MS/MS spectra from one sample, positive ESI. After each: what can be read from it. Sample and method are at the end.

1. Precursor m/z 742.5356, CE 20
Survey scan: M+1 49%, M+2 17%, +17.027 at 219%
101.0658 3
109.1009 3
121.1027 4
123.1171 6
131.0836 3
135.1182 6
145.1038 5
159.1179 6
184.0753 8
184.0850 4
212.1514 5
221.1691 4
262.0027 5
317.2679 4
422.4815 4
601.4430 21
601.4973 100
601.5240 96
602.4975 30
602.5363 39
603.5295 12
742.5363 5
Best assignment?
Tentative composition C41H77NO8P+. Elutes at 265 s.

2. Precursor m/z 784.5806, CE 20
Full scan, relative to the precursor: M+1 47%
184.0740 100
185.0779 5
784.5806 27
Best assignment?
C44H83NO8P+; most likely C44H82NO8P as [M+H]+. No structure assigned. Class: Glycerophospholipids. Confidence 0.81. Elutes at 266 s.
Peak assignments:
184.0740 C5H15NO4P+
784.5806 C44H83NO8P+ precursor

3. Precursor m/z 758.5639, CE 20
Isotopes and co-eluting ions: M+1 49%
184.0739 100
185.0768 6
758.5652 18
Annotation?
A weak lead: PC 34:2, C42H80NO8P, [M+H]+. Confidence 0.54. Elutes at 268 s.
Peak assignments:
184.0739 C5H15NO4P+
758.5652 C42H81NO8P+ precursor

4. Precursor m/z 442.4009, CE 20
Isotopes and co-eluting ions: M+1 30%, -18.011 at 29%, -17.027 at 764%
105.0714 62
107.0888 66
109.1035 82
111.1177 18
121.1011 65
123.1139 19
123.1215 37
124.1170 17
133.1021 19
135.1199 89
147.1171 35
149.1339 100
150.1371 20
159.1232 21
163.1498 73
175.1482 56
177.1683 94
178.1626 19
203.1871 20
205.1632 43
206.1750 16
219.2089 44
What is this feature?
The ion is C30H52NO+. This ion alone may not settle the call. Some main peaks are unassigned, so the spectrum may be mixed. Elutes at 268 s.

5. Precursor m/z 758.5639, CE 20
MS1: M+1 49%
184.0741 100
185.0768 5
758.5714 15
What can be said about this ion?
A weak lead: PC 34:2, C42H80NO8P, [M+H]+. Confidence 0.54. Elutes at 269 s.
Peak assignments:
184.0741 C5H15NO4P+
758.5714 C42H81NO8P+ precursor

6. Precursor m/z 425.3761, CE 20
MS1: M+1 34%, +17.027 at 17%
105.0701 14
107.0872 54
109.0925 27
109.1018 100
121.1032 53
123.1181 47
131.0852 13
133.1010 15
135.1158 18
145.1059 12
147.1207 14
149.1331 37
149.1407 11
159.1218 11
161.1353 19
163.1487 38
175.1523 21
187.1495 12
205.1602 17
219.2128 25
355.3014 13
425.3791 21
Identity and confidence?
The ion is C30H49O+. Elutes at 269 s.

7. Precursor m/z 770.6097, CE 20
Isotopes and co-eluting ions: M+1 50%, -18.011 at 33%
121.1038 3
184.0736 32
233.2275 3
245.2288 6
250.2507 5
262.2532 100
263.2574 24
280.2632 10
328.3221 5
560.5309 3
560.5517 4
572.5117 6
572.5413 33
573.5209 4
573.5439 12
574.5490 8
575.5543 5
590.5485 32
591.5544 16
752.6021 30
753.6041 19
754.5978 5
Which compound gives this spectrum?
Mass differences fit H2O to 752.6021, C6H12O6 to 590.5485. Elutes at 270 s.

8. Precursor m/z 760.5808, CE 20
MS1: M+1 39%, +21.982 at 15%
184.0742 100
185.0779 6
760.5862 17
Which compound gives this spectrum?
C42H83NO8P+; most likely C42H82NO8P as [M+H]+. No structure assigned. Class: Glycerophospholipids. Confidence 0.82. Elutes at 270 s.
Peak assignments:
184.0742 C5H15NO4P+
760.5862 C42H83NO8P+ precursor

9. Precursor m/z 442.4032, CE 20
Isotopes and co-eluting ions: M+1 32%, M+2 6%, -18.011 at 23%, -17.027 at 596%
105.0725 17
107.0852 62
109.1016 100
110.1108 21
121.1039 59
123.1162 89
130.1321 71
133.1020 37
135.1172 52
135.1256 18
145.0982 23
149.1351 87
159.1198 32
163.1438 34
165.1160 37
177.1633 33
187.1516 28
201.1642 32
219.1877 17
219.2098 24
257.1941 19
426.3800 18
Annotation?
Tentative composition C30H52NO+. Some main peaks are unassigned, so the spectrum may be mixed. Elutes at 270 s.

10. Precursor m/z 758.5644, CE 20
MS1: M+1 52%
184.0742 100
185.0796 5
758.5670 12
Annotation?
A weak lead: PC 34:2, C42H80NO8P, [M+H]+. Confidence 0.54. Elutes at 271 s.
Peak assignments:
184.0742 C5H15NO4P+
758.5670 C42H81NO8P+ precursor

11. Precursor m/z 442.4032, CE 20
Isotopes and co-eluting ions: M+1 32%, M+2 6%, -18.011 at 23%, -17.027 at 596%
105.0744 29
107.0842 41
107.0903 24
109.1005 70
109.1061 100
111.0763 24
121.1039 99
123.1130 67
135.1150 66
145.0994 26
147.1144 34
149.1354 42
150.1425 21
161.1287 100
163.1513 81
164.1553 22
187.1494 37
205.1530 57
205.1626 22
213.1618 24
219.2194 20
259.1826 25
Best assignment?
Tentative composition C30H52NO+. Some main peaks are unassigned, so the spectrum may be mixed. Elutes at 271 s.

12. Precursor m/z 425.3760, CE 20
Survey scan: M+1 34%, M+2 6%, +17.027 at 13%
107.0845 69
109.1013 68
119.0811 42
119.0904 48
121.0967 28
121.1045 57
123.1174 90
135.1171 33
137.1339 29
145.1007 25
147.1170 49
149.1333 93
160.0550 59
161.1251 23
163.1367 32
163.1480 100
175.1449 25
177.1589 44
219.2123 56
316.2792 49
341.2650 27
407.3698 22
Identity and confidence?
The ion is C30H49O+. Elutes at 273 s.

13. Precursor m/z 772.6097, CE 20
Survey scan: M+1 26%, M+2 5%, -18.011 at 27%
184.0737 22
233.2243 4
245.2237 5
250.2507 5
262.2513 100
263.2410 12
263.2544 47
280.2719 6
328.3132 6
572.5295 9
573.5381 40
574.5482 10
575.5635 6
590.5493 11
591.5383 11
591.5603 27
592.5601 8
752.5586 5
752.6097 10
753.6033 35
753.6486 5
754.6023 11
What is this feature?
A weak lead: HexCer 38:2;O3, C44H83NO9, [M+H]+. What was isolated is the M+2 isotope of that ion. Confidence 0.57. Elutes at 273 s.

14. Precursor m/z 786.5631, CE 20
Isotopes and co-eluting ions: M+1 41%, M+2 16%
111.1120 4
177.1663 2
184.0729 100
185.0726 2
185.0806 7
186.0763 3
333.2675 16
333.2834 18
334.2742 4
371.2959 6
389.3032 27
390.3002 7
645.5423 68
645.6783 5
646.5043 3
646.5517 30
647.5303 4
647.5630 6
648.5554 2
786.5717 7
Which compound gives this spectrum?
Tentative composition C43H81NO9P+. Confidence 0.83. Elutes at 273 s.
Peak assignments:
184.0729 C5H15NO4P+
185.0806 C9H13O4+
333.2675 C21H35NO2+•
334.2742 C21H36NO2+
371.2959 C25H39O2+
389.3032 C25H41O3+
390.3002 C24H40NO3+
645.5423 C41H73O5+
646.5517 C37H77NO5P+
647.5630 C41H75O5+
786.5717 C43H81NO9P+ precursor

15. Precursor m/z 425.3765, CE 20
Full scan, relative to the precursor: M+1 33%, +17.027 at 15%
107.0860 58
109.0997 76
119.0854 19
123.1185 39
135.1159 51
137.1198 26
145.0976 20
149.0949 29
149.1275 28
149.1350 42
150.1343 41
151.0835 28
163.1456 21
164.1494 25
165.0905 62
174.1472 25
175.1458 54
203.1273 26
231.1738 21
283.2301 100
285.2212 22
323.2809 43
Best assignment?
Tentative composition C30H49O+. Some main peaks are unassigned, so the spectrum may be mixed. Elutes at 274 s.

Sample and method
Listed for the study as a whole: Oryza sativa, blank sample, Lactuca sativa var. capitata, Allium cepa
Acquired on: Waters Xevo G2 Q-Tof
This injection: tissue: pericarp; organism: Musa x paradisiaca
Dataset: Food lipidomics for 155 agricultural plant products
